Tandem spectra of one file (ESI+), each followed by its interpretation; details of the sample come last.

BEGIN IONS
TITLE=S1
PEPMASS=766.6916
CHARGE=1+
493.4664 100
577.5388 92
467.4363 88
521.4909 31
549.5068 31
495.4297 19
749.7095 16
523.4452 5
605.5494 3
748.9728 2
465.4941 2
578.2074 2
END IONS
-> Best ion formula, uncertain: C47H92NO6+. Observed at 26.6 min.

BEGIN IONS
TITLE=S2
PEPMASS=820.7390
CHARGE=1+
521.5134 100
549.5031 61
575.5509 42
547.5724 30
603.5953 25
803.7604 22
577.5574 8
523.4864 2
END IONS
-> Best ion formula, uncertain: C51H98NO6+. Observed at 27.2 min.

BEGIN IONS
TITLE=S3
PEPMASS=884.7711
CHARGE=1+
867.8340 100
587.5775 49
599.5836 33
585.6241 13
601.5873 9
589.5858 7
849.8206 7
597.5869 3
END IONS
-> Ion formula C56H102NO6+; adduct and structure open. Much of the strong signal is not assigned to this ion. Observed at 27.1 min.

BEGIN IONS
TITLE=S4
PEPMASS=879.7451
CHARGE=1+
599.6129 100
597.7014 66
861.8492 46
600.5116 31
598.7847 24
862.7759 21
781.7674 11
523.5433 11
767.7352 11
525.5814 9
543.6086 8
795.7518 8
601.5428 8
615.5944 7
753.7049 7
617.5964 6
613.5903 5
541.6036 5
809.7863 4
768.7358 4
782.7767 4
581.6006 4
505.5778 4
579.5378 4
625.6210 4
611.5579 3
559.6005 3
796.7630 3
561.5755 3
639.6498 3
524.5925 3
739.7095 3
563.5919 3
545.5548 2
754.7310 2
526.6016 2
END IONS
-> Ion C57H99O6+, likely [M+H]+ of C57H98O6; structure open. Observed at 26.9 min.

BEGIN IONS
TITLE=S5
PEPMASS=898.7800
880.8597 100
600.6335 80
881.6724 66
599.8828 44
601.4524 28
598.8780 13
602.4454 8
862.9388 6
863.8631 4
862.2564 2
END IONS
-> Best ion formula, uncertain: C57H102NO6+. The selected precursor is its M+2 isotope peak. Observed at 26.8 min.

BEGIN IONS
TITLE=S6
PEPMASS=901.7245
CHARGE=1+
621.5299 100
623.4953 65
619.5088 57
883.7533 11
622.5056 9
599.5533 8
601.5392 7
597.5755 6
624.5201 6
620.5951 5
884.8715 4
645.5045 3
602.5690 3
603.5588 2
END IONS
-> Ion formula C57H98NaO6+; adduct and structure open. This scan alone may not settle the call. Observed at 27.0 min.

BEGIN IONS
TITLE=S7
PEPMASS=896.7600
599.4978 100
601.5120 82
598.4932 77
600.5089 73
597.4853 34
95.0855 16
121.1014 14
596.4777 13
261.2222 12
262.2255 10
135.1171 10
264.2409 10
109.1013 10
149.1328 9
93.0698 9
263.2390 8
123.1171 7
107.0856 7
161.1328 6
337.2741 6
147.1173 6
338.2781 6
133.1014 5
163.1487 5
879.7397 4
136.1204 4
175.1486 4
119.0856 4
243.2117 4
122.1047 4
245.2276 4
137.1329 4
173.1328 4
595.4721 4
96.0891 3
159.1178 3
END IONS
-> Best ion formula, uncertain: C57H100NO6+. The selected precursor is its M+2 isotope peak. Observed at 26.6 min.

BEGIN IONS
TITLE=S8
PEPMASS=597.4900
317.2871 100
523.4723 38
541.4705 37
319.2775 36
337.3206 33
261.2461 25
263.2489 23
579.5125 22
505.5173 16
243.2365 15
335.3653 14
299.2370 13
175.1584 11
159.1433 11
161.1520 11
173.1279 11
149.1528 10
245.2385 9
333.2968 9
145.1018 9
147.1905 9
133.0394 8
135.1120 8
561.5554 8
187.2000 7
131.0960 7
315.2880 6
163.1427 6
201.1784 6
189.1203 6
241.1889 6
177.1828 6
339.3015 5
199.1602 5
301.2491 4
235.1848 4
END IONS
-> Best ion formula, uncertain: C39H65O4+. This scan alone may not settle the call. Much of the strong signal is not assigned to this ion. Observed at 27.0 min.

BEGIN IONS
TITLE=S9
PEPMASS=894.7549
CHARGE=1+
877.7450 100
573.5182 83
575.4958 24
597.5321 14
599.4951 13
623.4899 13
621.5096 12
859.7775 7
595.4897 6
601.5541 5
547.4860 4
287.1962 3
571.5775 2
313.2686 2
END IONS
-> Best ion formula, uncertain: C57H100NO6+. Observed at 26.7 min.

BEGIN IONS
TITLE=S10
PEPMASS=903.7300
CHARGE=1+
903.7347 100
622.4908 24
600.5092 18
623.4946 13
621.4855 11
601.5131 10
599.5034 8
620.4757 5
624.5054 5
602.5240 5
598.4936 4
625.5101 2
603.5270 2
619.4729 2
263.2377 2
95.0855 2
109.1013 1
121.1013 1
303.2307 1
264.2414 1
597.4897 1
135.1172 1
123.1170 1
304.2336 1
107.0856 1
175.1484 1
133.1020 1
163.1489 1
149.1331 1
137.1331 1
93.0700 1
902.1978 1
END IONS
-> Low-mass fragments fit 121.1013 C9H13+, 109.1013 C8H13+, 95.0855 C7H11+. Observed at 26.9 min.

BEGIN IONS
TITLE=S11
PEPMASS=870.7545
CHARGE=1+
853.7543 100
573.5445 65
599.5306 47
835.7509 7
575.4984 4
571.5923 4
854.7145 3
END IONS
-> Best ion formula, uncertain: C55H100NO6+. Observed at 26.8 min.
Peak formulas, by exact mass: 853.7543 = C55H99NO5+• | 599.5306 = C39H69NO3+• | 573.5445 = C35H73O5+

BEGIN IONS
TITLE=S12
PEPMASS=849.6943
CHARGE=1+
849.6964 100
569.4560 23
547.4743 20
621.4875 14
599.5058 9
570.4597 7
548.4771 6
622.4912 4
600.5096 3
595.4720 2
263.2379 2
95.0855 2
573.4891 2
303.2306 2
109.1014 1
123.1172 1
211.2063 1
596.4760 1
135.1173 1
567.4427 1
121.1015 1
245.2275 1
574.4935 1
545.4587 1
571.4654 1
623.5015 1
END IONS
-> Best ion formula, uncertain: C53H94NaO6+. Observed at 26.8 min.
Peak formulas, by exact mass: 849.6964 = C53H94NaO6+ precursor | 621.4875 = C39H66NaO4+ | 599.5058 = C39H67O4+ | 573.4891 = C37H65O4+ | 547.4743 = C35H63O4+ | 303.2306 = C18H32NaO2+ | 263.2379 = C18H31O+ | 211.2063 = C14H27O+ | 123.1172 = C9H15+ | 109.1014 = C8H13+ | 95.0855 = C7H11+

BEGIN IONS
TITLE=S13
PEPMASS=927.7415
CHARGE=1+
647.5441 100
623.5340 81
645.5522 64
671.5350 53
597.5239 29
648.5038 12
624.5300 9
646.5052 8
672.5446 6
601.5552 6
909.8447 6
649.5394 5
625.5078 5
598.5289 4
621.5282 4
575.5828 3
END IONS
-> Best ion formula, uncertain: C59H100NaO6+. This scan alone may not settle the call. Observed at 27.2 min.

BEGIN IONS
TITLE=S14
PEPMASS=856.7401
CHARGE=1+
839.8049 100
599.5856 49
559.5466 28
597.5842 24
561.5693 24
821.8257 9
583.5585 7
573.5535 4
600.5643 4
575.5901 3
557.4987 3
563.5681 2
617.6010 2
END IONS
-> Best ion formula, uncertain: C54H98NO6+. Observed at 26.7 min.

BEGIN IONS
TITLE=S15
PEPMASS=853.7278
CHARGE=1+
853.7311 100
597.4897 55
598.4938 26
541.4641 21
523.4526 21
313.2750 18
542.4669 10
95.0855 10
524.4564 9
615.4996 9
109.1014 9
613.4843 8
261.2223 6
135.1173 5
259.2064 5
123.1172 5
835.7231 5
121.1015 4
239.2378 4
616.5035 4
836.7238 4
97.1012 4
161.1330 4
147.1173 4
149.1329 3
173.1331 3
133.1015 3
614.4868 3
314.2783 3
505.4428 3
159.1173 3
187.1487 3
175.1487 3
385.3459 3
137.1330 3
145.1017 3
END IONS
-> Best ion formula, uncertain: C55H97O6+. Observed at 27.0 min.
Peak formulas, by exact mass: 853.7311 = C55H97O6+ precursor | 615.4996 = C39H67O5+ | 613.4843 = C39H65O5+ | 597.4897 = C39H65O4+ | 541.4641 = C36H61O3+ | 523.4526 = C36H59O2+ | 505.4428 = C36H57O+ | 385.3459 = C27H45O+ | 313.2750 = C19H37O3+ | 261.2223 = C18H29O+ | 259.2064 = C18H27O+ | 239.2378 = C16H31O+ | 187.1487 = C14H19+ | 175.1487 = C13H19+ | 173.1331 = C13H17+ | 161.1330 = C12H17+ | 159.1173 = C12H15+ | 149.1329 = C11H17+ | 147.1173 = C11H15+ | 145.1017 = C11H13+ | 137.1330 = C10H17+ | 135.1173 = C10H15+ | 133.1015 = C10H13+ | 123.1172 = C9H15+ | 121.1015 = C9H13+ | 109.1014 = C8H13+ | 97.1012 = C7H13+ | 95.0855 = C7H11+

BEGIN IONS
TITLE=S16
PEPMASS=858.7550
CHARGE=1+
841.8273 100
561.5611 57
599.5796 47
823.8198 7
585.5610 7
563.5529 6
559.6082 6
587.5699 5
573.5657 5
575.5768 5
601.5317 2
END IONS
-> Best ion formula, uncertain: C54H100NO6+. This scan alone may not settle the call. Observed at 27.1 min.
Peak formulas, by exact mass: 599.5796 = C41H75O2+ | 585.5610 = C40H73O2+ | 575.5768 = C39H75O2+ | 561.5611 = C38H73O2+

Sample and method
Sample origin: Homo sapiens
MS platform: LTQ Velos ETD
Preparation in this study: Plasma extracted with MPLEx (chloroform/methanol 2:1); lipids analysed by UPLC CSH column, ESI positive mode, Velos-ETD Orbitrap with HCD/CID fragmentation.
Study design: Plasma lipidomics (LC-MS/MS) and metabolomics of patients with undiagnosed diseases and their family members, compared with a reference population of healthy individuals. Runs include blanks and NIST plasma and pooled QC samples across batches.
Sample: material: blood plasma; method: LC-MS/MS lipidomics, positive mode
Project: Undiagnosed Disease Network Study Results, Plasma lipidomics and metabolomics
